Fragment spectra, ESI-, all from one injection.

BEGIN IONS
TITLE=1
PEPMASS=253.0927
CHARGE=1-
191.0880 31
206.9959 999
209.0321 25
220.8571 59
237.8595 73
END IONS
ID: Tentative composition C9H17O8-. Some main peaks are unassigned, so the spectrum may be mixed. It comes off at 19.5 min. CE 35.

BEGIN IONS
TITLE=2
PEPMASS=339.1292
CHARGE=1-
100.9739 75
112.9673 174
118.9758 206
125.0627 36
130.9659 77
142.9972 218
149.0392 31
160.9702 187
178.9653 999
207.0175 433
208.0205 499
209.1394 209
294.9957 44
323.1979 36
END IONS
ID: Ion formula C13H23O10-; adduct and structure open. This scan alone may not settle the call. Some main peaks are unassigned, so the spectrum may be mixed. It comes off at 19.4 min. CE 35.

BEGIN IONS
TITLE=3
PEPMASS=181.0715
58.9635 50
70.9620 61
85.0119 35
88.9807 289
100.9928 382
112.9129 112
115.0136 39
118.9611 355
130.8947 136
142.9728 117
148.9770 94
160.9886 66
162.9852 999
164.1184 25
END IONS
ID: Tentative composition C6H13O6-. Some main peaks are unassigned, so the spectrum may be mixed. The spectrum may be mixed. It comes off at 19.1 min. CE 35.

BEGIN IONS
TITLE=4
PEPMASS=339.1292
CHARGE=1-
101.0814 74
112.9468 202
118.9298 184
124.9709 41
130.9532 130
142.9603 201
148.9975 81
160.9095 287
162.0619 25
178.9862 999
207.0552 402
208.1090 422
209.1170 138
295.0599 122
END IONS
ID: Ion formula C13H23O10-; adduct and structure open. This scan alone may not settle the call. Some main peaks are unassigned, so the spectrum may be mixed. It comes off at 19.5 min. CE 35.

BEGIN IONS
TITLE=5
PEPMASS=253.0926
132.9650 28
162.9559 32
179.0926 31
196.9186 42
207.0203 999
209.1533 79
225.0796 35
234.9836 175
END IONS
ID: Tentative composition C9H17O8-. This scan alone may not settle the call. Some main peaks are unassigned, so the spectrum may be mixed. It comes off at 19.0 min. CE 35.

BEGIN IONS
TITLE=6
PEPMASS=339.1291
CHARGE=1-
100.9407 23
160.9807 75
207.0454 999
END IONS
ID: Candidate ion formulas, none certain: C17H24ClN2OS- 0.11. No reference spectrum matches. It comes off at 19.7 min. CE 35.

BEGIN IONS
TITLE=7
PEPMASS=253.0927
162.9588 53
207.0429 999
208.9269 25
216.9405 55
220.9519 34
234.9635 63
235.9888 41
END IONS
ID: Tentative composition C9H17O8-. This scan alone may not settle the call. Some main peaks are unassigned, so the spectrum may be mixed. It comes off at 20.0 min. CE 35.

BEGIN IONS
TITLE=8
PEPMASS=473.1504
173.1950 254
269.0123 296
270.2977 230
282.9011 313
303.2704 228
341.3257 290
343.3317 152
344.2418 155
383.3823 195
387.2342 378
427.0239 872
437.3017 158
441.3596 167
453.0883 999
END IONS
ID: Tentative composition C17H29O15-. This scan alone may not settle the call. Some main peaks are unassigned, so the spectrum may be mixed. It comes off at 19.1 min. CE 35.

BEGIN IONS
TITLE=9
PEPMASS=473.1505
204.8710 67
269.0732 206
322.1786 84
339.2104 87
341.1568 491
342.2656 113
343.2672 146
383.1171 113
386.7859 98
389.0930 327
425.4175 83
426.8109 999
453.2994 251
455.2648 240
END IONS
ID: Tentative composition C17H29O15-. This scan alone may not settle the call. Some main peaks are unassigned, so the spectrum may be mixed. It comes off at 19.1 min. CE 35.

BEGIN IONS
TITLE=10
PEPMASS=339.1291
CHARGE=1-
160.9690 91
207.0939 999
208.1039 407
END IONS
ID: Ion formula C13H23O10-; adduct and structure open. This scan alone may not settle the call. Some main peaks are unassigned, so the spectrum may be mixed. It comes off at 20.5 min. CE 35.

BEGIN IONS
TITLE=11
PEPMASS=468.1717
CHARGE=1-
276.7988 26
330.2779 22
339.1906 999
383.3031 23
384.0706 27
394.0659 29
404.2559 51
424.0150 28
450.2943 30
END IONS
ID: Candidate ion formulas, none certain: C18H30NO13- 0.41. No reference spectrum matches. It comes off at 19.6 min. CE 35.

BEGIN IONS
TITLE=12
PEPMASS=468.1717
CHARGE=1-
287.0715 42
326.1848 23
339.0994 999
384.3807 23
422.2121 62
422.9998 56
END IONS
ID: No formula scored well. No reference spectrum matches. It comes off at 19.2 min. CE 35.

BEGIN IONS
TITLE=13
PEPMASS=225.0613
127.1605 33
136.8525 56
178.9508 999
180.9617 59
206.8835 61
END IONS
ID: Tentative composition C7H13O8-. Some main peaks are unassigned, so the spectrum may be mixed. It comes off at 19.3 min. CE 35.

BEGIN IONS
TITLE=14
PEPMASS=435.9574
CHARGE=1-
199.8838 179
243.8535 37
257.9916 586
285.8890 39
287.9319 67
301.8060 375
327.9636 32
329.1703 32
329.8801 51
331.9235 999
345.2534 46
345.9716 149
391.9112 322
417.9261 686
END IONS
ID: Likely inorganic or metal-containing ion. Estimated probability 0.65. It comes off at 20.3 min. CE 35.

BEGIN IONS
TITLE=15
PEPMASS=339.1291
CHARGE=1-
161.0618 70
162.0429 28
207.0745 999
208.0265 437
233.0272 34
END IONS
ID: Ion formula C13H23O10-; adduct and structure open. This scan alone may not settle the call. Some main peaks are unassigned, so the spectrum may be mixed. It comes off at 20.5 min. CE 35.

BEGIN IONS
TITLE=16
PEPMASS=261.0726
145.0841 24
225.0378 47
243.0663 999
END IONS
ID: Ion formula C9H13N2O7-; adduct and structure open. This scan alone may not settle the call. Some main peaks are unassigned, so the spectrum may be mixed. It comes off at 20.1 min. CE 35.

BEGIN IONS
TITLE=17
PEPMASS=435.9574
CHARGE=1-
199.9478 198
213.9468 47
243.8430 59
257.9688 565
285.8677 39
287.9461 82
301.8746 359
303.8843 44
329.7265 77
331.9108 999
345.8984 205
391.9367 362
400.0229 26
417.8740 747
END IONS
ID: Likely inorganic or metal-containing ion. Estimated probability 0.65. It comes off at 20.3 min. CE 35.

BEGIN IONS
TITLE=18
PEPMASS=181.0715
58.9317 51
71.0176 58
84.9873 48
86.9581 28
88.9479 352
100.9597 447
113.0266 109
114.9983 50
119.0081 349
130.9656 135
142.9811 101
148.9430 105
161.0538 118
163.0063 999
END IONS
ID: Tentative composition C6H13O6-. Some main peaks are unassigned, so the spectrum may be mixed. The spectrum may be mixed. It comes off at 19.1 min. CE 35.

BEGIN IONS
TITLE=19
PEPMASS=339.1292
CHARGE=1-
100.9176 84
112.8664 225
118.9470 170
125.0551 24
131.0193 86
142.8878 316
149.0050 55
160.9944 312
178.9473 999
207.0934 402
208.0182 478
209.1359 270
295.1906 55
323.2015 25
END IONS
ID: Tentative composition C13H23O10-. Another ion of the same compound would help confirm this. Some main peaks are unassigned, so the spectrum may be mixed. It comes off at 19.9 min. CE 35.

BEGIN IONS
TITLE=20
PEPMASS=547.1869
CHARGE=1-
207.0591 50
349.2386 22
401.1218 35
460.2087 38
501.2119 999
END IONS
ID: Candidate ion formulas, none certain: C25H31N4O8S- 0.09. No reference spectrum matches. It comes off at 19.9 min. CE 35.

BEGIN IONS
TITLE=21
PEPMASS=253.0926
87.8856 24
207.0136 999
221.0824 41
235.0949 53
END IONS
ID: Ion formula C9H17O8-; adduct and structure open. This scan alone may not settle the call. Some main peaks are unassigned, so the spectrum may be mixed. It comes off at 19.5 min. CE 35.

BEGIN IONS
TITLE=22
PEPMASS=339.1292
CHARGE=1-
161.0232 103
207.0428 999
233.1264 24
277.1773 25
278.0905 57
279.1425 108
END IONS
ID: Tentative composition C13H23O10-. Another ion of the same compound would help confirm this. Some main peaks are unassigned, so the spectrum may be mixed. It comes off at 20.1 min. CE 35.

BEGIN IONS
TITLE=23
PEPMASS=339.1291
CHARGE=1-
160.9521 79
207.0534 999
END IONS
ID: Ion formula C13H23O10-; adduct and structure open. This scan alone may not settle the call. Some main peaks are unassigned, so the spectrum may be mixed. It comes off at 20.3 min. CE 35.

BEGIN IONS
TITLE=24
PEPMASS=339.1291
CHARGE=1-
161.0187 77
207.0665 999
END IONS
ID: Ion C13H23O10-, likely [M-H]- of C13H24O10; structure open. Class: Organooxygen compounds. This scan alone may not settle the call. Estimated probability 0.81. It comes off at 20.4 min. CE 35.
Peaks:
207.0665 C11H11O4- loss of C2H12O6

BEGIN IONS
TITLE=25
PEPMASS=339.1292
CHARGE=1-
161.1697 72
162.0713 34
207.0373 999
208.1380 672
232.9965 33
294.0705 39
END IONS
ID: Tentative composition C13H23O10-. Another ion of the same compound would help confirm this. It comes off at 19.9 min. CE 35.

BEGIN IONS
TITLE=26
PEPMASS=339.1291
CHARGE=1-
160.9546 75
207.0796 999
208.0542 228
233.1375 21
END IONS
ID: Ion formula C13H23O10-; adduct and structure open. This scan alone may not settle the call. Some main peaks are unassigned, so the spectrum may be mixed. It comes off at 20.4 min. CE 35.

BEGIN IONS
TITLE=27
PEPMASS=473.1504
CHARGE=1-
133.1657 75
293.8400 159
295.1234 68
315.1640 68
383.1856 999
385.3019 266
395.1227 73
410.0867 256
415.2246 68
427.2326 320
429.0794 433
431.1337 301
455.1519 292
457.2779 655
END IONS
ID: Tentative composition C17H29O15-. This scan alone may not settle the call. Some main peaks are unassigned, so the spectrum may be mixed. It comes off at 19.3 min. CE 35.

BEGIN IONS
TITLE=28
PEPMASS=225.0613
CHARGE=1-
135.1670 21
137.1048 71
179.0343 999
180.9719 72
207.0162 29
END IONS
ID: Ion formula C7H13O8-; adduct and structure open. This scan alone may not settle the call. Some main peaks are unassigned, so the spectrum may be mixed. The spectrum may be mixed. It comes off at 19.9 min. CE 35.

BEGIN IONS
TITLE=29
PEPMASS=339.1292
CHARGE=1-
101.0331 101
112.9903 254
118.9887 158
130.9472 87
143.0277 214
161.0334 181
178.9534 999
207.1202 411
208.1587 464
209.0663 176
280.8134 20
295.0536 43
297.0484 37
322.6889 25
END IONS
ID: Ion formula C13H23O10-; adduct and structure open. This scan alone may not settle the call. Some main peaks are unassigned, so the spectrum may be mixed. It comes off at 19.5 min. CE 35.

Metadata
Listed for the study as a whole: Petroselinum crispum, blank sample
Acquired on: LTQ-FT (Thermo Fisher Scientific)
This injection: cultivar: Paramount; treatment: cultivation shelf grown; organism: Petroselinum crispum; tissue: root
Project: LC-MS analysis of parsley
